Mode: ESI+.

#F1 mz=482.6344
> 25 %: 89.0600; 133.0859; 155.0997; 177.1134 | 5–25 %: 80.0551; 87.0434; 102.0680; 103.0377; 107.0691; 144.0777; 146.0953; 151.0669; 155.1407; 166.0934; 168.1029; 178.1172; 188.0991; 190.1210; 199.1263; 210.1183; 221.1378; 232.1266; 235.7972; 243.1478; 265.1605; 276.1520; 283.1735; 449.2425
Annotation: Small ions: 146.0953 C10H12N+, 133.0859 C6H13O3+, 107.0691 C4H11O3+, 89.0600 C4H9O2+, 87.0434 C4H7O2+. Commonly read as 133.0859 (polyethylene glycol unit), 89.0600 (polyethylene glycol unit), though other structures fit. It comes off at 225 s.

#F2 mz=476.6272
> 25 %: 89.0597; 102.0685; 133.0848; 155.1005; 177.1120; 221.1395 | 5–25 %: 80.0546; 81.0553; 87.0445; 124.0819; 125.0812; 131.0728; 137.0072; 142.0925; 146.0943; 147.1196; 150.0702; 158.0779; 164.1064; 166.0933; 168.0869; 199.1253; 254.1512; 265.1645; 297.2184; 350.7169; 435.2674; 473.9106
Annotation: Small ions: 125.0812 C5H9N4+, 89.0597 C4H9O2+, 87.0445 C4H7O2+. Commonly read as 89.0597 (polyethylene glycol unit), though other structures fit. It comes off at 225 s.

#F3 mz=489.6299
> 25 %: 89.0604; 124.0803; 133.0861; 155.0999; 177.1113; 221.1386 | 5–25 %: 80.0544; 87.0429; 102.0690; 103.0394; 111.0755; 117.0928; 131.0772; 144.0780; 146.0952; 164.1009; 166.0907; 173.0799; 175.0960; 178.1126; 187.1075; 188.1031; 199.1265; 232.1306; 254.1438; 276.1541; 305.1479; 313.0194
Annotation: Small ions: 133.0861 C6H13O3+, 103.0394 C4H7O3+, 89.0604 C4H9O2+, 87.0429 C4H7O2+. Commonly read as 133.0861 (polyethylene glycol unit), 89.0604 (polyethylene glycol unit), though other structures fit. It comes off at 225 s.

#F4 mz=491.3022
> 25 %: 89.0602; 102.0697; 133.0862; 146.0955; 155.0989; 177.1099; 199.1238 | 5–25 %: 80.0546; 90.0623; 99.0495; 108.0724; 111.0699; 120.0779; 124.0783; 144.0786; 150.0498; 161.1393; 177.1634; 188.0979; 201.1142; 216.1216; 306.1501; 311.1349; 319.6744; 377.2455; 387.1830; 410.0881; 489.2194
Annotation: Ion formula probably C28H43O7+. This scan alone may not settle the call. Some main peaks are unassigned, so the spectrum may be mixed. It comes off at 227 s.

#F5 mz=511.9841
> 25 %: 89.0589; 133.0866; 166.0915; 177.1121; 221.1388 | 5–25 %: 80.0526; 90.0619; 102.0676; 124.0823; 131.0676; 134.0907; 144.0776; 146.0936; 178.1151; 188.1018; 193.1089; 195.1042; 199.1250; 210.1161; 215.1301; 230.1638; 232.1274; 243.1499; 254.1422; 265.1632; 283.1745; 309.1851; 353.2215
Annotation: Small ions: 133.0866 C6H13O3+, 89.0589 C4H9O2+. Commonly read as 133.0866 (polyethylene glycol unit), 89.0589 (polyethylene glycol unit), though other structures fit. It comes off at 227 s.

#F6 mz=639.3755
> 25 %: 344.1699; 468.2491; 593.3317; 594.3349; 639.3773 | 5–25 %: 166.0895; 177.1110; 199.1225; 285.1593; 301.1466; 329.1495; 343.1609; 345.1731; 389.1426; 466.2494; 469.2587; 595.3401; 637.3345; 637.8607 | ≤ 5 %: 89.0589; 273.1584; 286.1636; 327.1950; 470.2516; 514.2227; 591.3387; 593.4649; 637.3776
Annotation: Ion C35H51N4O7+, likely [M+H]+ of C35H50N4O7; structure open. Likely class: Tetrapyrroles and derivatives. Estimated probability 0.88. It comes off at 229 s.
Assigned peaks: 199.1225 C13H15N2+ | 285.1593 C17H21N2O2+ | 286.1636 C14H24NO5+ | 327.1950 C21H27O3+ | 329.1495 C18H21N2O4+ | 343.1609 C14H23N4O6+ | 344.1699 C16H26NO7+ | 345.1731 C23H23NO2+• | 389.1426 C18H21N4O6+ | 468.2491 C26H34N3O5+ | 469.2587 C28H37O6+ | 593.3317 C33H45N4O6+ | 639.3773 C35H51N4O7+ (precursor)

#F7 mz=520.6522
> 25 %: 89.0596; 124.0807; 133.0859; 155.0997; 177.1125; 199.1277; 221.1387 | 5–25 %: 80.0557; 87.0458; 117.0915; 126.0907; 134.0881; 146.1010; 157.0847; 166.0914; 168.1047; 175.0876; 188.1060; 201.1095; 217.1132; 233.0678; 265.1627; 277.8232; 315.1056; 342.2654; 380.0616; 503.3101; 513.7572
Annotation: Small ions: 133.0859 C6H13O3+, 117.0915 C6H13O2+, 89.0596 C4H9O2+. Commonly read as 133.0859 (polyethylene glycol unit), 89.0596 (polyethylene glycol unit), though other structures fit. It comes off at 229 s.

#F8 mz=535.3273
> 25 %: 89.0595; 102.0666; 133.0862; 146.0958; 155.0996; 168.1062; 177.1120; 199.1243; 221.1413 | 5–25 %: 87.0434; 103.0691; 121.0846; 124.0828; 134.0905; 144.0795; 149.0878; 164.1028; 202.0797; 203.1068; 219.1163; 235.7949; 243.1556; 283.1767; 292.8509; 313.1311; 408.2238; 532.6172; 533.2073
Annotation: Ion formula probably C30H47O8+. This scan alone may not settle the call. Some main peaks are unassigned, so the spectrum may be mixed. It comes off at 230 s.

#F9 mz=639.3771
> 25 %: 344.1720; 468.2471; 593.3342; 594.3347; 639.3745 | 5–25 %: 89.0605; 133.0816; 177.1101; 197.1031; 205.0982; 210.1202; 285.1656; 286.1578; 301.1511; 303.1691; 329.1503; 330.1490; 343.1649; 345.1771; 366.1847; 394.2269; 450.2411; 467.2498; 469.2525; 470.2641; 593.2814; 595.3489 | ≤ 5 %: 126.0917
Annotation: Ion C35H51N4O7+, likely [M+H]+ of C35H50N4O7; structure open. This scan alone may not settle the call. Estimated probability 0.86. It comes off at 231 s.
Assigned peaks: 126.0917 C7H12NO+ | 197.1031 C8H13N4O2+ | 285.1656 C10H25N2O7+ | 286.1578 C21H20N+ | 301.1511 C12H21N4O5+ | 303.1691 C17H23N2O3+ | 329.1503 C18H21N2O4+ | 330.1490 C22H20NO2+ | 343.1649 C19H23N2O4+ | 344.1720 C19H24N2O4+• | 467.2498 C22H35N4O7+ | 468.2471 C26H34N3O5+ | 470.2641 C26H36N3O5+ | 593.3342 C33H45N4O6+ | 595.3489 C33H47N4O6+ | 639.3745 C35H51N4O7+ (precursor)

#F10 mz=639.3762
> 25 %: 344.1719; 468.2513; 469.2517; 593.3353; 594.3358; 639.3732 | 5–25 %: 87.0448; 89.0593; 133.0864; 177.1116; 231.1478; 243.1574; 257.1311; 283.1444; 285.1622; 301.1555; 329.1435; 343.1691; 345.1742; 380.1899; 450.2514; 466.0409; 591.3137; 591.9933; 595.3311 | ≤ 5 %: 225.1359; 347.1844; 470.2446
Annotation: Ion C35H51N4O7+, likely [M+H]+ of C35H50N4O7; structure open. Likely class: Tetrapyrroles and derivatives. Estimated probability 0.87. It comes off at 232 s.
Assigned peaks: 87.0448 C4H7O2+ | 231.1478 C14H19N2O+ | 257.1311 C20H17+ | 283.1444 C17H19N2O2+ | 285.1622 C22H21+ | 301.1555 C17H21N2O3+ | 329.1435 C13H21N4O6+ | 343.1691 C24H23O2+ | 344.1719 C19H24N2O4+• | 468.2513 C26H34N3O5+ | 591.3137 C33H43N4O6+ | 593.3353 C33H45N4O6+ | 639.3732 C35H51N4O7+ (precursor)

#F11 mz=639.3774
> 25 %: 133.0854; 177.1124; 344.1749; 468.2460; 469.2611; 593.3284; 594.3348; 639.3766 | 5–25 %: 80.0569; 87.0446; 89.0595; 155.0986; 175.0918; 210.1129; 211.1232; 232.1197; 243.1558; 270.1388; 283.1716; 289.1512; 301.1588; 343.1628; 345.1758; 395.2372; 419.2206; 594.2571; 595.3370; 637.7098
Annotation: Ion formula probably C35H51N4O7+. This scan alone may not settle the call. Estimated probability 0.75. It comes off at 237 s.
Assigned peaks: 87.0446 C4H7O2+ | 210.1129 C11H16NO3+ | 211.1232 C14H15N2+ | 232.1197 C13H16N2O2+• | 289.1512 C11H21N4O5+ | 301.1588 C22H21O+ | 343.1628 C19H23N2O4+ | 344.1749 C22H22N3O+ | 345.1758 C14H25N4O6+ | 419.2206 C27H31O4+ | 468.2460 C26H34N3O5+ | 593.3284 C33H45N4O6+ | 595.3370 C34H47N2O7+ | 639.3766 C35H51N4O7+ (precursor)

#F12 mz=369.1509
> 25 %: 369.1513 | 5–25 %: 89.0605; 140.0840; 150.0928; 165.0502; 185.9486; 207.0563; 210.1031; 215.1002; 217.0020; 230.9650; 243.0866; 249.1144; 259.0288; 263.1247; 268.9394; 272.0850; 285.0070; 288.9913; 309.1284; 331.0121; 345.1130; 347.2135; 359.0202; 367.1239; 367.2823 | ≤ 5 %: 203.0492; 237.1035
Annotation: Ion formula probably C16H26NaO8+. This scan alone may not settle the call. It comes off at 238 s.

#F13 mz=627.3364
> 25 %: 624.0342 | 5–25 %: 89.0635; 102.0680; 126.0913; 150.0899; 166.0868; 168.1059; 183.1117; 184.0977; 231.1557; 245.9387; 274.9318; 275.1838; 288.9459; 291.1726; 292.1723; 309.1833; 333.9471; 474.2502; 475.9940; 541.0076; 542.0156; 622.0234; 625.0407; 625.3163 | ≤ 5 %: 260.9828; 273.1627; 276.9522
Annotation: Ion formula probably C33H47N4O8+. This scan alone may not settle the call. Some main peaks are unassigned, so the spectrum may be mixed. It comes off at 239 s.

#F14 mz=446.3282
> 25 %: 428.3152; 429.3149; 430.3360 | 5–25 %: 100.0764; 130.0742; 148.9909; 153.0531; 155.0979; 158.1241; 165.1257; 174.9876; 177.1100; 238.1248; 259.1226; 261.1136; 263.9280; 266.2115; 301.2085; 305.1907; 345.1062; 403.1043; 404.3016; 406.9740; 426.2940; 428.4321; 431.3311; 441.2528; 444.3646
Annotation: The ion is C27H44NO4+. This scan alone may not settle the call. Estimated probability 0.96. It comes off at 240 s.
Assigned peaks: 100.0764 C5H10NO+ | 266.2115 C16H28NO2+ | 428.3152 C27H42NO3+

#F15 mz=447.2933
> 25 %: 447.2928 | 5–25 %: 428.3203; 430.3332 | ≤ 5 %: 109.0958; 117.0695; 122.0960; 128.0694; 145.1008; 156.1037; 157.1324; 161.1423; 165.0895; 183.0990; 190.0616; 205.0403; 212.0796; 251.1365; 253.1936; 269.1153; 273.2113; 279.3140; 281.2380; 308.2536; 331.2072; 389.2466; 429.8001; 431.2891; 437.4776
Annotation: Ion formula probably C21H44NaO8+. Another ion of the same compound would help confirm this. It comes off at 241 s.

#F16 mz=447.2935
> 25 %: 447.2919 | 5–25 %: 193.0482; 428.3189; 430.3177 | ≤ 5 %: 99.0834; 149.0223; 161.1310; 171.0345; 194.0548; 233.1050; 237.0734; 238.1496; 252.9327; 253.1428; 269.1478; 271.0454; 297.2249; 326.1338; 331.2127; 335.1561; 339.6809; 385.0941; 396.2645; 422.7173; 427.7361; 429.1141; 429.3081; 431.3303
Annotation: Ion formula probably C21H44NaO8+. Another ion of the same compound would help confirm this. It comes off at 243 s.

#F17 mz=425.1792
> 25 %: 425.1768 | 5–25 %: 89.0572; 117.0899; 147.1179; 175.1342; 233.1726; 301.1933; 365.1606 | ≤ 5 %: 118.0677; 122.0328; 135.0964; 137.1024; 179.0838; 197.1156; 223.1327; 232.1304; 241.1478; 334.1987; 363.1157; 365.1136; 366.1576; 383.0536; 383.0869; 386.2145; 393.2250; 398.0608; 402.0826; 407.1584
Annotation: Ion formula probably C19H30NaO9+. Another ion of the same compound would help confirm this. It comes off at 244 s.

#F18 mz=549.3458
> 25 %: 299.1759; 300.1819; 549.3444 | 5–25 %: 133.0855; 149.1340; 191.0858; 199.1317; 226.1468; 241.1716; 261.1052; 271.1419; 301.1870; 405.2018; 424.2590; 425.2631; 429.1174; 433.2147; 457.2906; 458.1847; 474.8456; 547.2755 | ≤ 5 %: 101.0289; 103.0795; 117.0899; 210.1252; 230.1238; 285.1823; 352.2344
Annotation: Ion C32H45N4O4+, likely [M+H]+ of C32H44N4O4; structure open. This scan alone may not settle the call. Estimated probability 0.80. It comes off at 246 s.
Assigned peaks: 117.0899 C6H13O2+ | 191.0858 C15H11+ | 199.1317 C11H19O3+ | 271.1419 C16H19N2O2+ | 299.1759 C18H23N2O2+ | 300.1819 C18H24N2O2+• | 424.2590 C25H34N3O3+ | 549.3444 C32H45N4O4+ (precursor)

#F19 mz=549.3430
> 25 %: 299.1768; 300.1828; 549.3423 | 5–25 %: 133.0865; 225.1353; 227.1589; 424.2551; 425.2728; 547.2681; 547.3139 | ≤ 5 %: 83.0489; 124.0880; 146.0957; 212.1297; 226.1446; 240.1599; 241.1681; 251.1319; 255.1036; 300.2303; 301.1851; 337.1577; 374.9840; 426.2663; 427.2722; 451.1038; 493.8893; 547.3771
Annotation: Ion C32H45N4O4+, likely [M+H]+ of C32H44N4O4; structure open. This scan alone may not settle the call. Estimated probability 0.87. It comes off at 246 s.
Assigned peaks: 83.0489 C5H7O+ | 146.0957 C10H12N+ | 226.1446 C12H20NO3+ | 240.1599 C13H22NO3+ | 241.1681 C16H21N2+ | 300.1828 C18H24N2O2+• | 425.2728 C30H35NO+• | 549.3423 C32H45N4O4+ (precursor)

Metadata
Source: Homo sapiens
Acquired on: maXis
Study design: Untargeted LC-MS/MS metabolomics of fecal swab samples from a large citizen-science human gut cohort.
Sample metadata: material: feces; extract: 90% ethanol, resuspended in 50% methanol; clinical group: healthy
Dataset: AmericanGut3K dataset
Accession: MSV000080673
